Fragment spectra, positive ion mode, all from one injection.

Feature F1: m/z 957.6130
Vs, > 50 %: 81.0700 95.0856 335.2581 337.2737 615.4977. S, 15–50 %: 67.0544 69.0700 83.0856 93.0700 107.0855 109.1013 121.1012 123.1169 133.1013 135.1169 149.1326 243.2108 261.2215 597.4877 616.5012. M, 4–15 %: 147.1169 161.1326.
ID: Fragments with one fitting formula: 161.1326 C12H17+, 149.1326 C11H17+, 135.1169 C10H15+, 123.1169 C9H15+, 109.1013 C8H13+, 107.0855 C8H11+, 95.0856 C7H11+, 93.0700 C7H9+, 83.0856 C6H11+, 81.0700 C6H9+, 69.0700 C5H9+, 67.0544 C5H7+. RT = 8.5 min

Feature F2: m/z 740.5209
Vs, > 50 %: 306.2789 [C20H36NO+]. S, 15–50 %: 337.2734 [C21H37O3+] 599.5029 [C39H67O4+]. M, 4–15 %: 67.0543 [C5H7+] 69.0700 [C5H9+] 81.0699 [C6H9+] 95.0855 [C7H11+] 109.1011 [C8H13+] 307.2822 309.2784 [C20H37O2+] 600.5064. W, ≤ 4 %: 55.0546 83.0855 93.0699 97.1012 107.0855 121.1011 123.1168 338.2769.
ID: Likely formula C41H74NO8P ([M+H]+, ion C41H75NO8P+). Likely class: Glycerophospholipids. RT = 8.4 min.
Chance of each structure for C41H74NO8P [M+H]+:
- LNAPE 18:2/N-18:2, CCCCCC=CCC=CCCCCCCCC(=O)NCCOP(=O)(O)OCC(O)COC(=O)CCCCCCCC=CCC=CCCCCC 30%
- other 70%

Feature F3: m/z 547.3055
Vs, > 50 %: 275.1642 [C17H23O3+] 287.1641 [C18H23O3+]. S, 15–50 %: 547.3046 [C34H43O6+ (precursor)]. M, 4–15 %: 125.0233 [C6H5O3+] 149.1325 [C11H17+] 165.0546 [C9H9O3+] 276.1676 288.1675 309.2788. W, ≤ 4 %: 81.0699 135.1168 139.0390 231.1016 273.1486.
ID: Tentative composition C34H43O6+. This ion alone may not settle the call. RT = 8.5 min

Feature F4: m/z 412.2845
Vs, > 50 %: 182.1176 [C10H16NO2+] 214.1074 412.2843 [C26H38NO3+ (precursor)]. S, 15–50 %: 170.1176 [C9H16NO2+] 394.2739 [C26H36NO2+ loss of H2O]. M, 4–15 %: 69.0700 [C5H9+] 95.0855 [C7H11+] 97.0648 [C6H9O+] 109.1012 [C8H13+] 143.0856 [C11H11+] 183.1207 196.0968 [C10H14NO3+] 196.1335 [C11H18NO2+] 201.1638 [C15H21+] 213.1638 [C16H21+] 215.1108 217.1950 [C16H25+] 224.1646 [C13H22NO2+] 225.1639 [C17H21+] 231.1743 [C16H23O+] 384.2900 [C25H38NO2+ loss of CO] 395.2774.
ID: Composition C26H38NO3+; not identified further. Likely class: Prenol lipids. RT = 8.4 min

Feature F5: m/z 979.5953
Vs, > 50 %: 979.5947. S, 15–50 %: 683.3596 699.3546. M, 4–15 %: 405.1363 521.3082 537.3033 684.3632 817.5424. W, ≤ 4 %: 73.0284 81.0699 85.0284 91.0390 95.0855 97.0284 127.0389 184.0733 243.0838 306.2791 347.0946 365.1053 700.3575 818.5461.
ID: Neutral losses: C6H10O5 to 817.5424. Fragments with one fitting formula: 127.0389 C6H7O3+, 97.0284 C5H5O2+, 95.0855 C7H11+, 91.0390 C3H7O3+, 85.0284 C4H5O2+, 81.0699 C6H9+, 73.0284 C3H5O2+. RT = 8.4 min

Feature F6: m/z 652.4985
Vs, > 50 %: 309.2788 [C20H37O2+]. M, 4–15 %: 89.0597 133.0860 310.2821. W, ≤ 4 %: 69.0700 81.0699 83.0855 95.0855 177.1122.
ID: Tentatively CCCCCCCCC=CCCCCCCCC(=O)OCCOCCOCCOCCOCCOCCOCCOCCO or a related isomer (C34H66O10, [M+NH4]+). RT = 8.5 min.
Chance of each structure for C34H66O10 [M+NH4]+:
- CCCCCCCCC=CCCCCCCCC(=O)OCCOCCOCCOCCOCCOCCOCCOCCO 59%
- other 41%

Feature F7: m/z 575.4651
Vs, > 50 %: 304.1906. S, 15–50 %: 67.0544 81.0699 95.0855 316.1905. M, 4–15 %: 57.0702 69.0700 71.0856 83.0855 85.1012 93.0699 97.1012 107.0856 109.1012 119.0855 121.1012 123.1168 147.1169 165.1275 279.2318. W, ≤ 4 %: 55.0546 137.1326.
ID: Tentative composition C36H63O5+. Much of the strong signal is not assigned to this ion. RT = 8.4 min

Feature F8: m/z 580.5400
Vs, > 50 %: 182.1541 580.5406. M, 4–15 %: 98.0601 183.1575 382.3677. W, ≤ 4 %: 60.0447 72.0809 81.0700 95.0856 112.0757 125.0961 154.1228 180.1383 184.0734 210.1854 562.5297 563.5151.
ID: Ranked ion formulas (unconfirmed): C35H70N3O3+ (score 0.76, explains 90%). If right, neutral C35H69N3O3, [M+H]+. If C35H70N3O3+: fragment formulas: 382.3677 C24H48NO2+, 182.1541 C11H20NO+, 98.0601 C5H8NO+. RT = 8.5 min

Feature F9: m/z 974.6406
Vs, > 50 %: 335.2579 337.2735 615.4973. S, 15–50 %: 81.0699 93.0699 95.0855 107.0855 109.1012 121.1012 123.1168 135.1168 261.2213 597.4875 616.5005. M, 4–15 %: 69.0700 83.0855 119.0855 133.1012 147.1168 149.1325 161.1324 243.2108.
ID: Fragments with one fitting formula: 161.1324 C12H17+, 149.1325 C11H17+, 135.1168 C10H15+, 123.1168 C9H15+, 119.0855 C9H11+, 109.1012 C8H13+, 107.0855 C8H11+, 95.0855 C7H11+, 93.0699 C7H9+, 83.0855 C6H11+, 81.0699 C6H9+, 69.0700 C5H9+. RT = 8.4 min

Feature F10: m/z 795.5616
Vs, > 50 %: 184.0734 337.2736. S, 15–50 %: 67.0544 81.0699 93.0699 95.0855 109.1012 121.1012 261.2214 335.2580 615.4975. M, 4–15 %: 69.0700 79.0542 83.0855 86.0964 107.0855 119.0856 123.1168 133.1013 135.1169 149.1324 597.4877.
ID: Neutral losses: C6H12O6 to 615.4975. Fragments with one fitting formula: 149.1324 C11H17+, 135.1169 C10H15+, 123.1168 C9H15+, 119.0856 C9H11+, 109.1012 C8H13+, 107.0855 C8H11+, 95.0855 C7H11+, 93.0699 C7H9+, 86.0964 C5H12N+, 83.0855 C6H11+, 81.0699 C6H9+, 79.0542 C6H7+, 69.0700 C5H9+, 67.0544 C5H7+. RT = 8.4 min

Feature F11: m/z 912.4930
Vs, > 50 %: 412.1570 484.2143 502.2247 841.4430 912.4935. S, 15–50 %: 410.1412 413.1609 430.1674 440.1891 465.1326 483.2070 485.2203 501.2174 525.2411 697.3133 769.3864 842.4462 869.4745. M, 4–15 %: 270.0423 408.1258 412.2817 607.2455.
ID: No confident match or formula. RT = 8.4 min

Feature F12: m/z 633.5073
Vs, > 50 %: 67.0544 [C5H7+] 81.0700 [C6H9+] 95.0856 [C7H11+] 109.1013 [C8H13+] 337.2737 [C21H37O3+]. S, 15–50 %: 69.0700 [C5H9+] 79.0543 [C6H7+] 83.0855 [C6H11+] 93.0699 [C7H9+] 97.1012 [C7H13+] 107.0856 [C8H11+] 119.0858 [C9H11+] 121.1012 123.1168 [C9H15+] 133.1014 135.1169 [C10H15+] 147.1169 149.1324 [C11H17+] 254.0661 261.2214 [C18H29O+] 335.2577 [C21H35O3+] 615.5007 [C39H67O5+ loss of H2O].
ID: Tentative composition C39H69O6+. RT = 8.4 min

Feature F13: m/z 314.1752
Vs, > 50 %: 163.1481 [C12H19+] 170.0447 286.1801 [C18H24NO2+ loss of CO] 314.1755 [C19H24NO3+ (precursor)]. S, 15–50 %: 57.0702 [C4H9+] 71.0856 [C5H11+] 81.0699 [C6H9+] 95.0855 [C7H11+] 107.0855 [C8H11+] 126.0550 [C6H8NO2+] 133.1012 138.0550 [C7H8NO2+] 147.1168 296.1644 [C19H22NO2+ loss of H2O]. M, 4–15 %: 85.1012 [C6H13+] 135.1169 [C10H15+] 152.0706 [C8H10NO2+] 159.1168 [C12H15+] 161.1324 [C12H17+] 180.0656 [C9H10NO3+] 273.0757 287.1835.
ID: Composition C19H24NO3+; not identified further. RT = 8.4 min

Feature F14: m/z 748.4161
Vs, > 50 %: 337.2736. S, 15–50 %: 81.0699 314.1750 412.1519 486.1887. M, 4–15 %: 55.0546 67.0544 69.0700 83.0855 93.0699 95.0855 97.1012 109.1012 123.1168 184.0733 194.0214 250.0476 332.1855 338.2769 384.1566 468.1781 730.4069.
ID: Fragments with one fitting formula: 109.1012 C8H13+, 95.0855 C7H11+, 93.0699 C7H9+, 83.0855 C6H11+, 81.0699 C6H9+, 69.0700 C5H9+, 67.0544 C5H7+. Ranked ion formulas (unconfirmed): C40H59N3NaO9+ (score 0.24, explains 97%). RT = 8.5 min

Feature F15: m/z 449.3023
Vs, > 50 %: 449.3022 [C28H42NaO3+ (precursor)]. S, 15–50 %: 283.2634 [C18H35O2+] 409.3104 [C28H41O2+ loss of HNaO]. M, 4–15 %: 69.0700 [C5H9+] 81.0700 [C6H9+] 95.0856 [C7H11+] 271.1696 [C18H23O2+] 409.2690. W, ≤ 4 %: 57.0702 [C4H9+] 67.0544 [C5H7+] 71.0856 [C5H11+] 83.0855 [C6H11+] 89.0598 107.0856 [C8H11+] 109.1013 [C8H13+] 121.1012 123.1170 [C9H15+] 147.1169 149.1327 [C11H17+] 214.1077 253.1947 [C19H25+] 407.2957 [C28H39O2+ loss of H3NaO].
ID: Likely formula C28H42O3 ([M+Na]+, ion C28H42NaO3+). This ion alone may not settle the call. RT = 8.4 min

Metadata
Source: Alternaria
Instrument: Q Exactive
Run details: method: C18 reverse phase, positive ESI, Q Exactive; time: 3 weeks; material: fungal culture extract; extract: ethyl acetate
Study: Chemical and Genetic Fungal Diversity
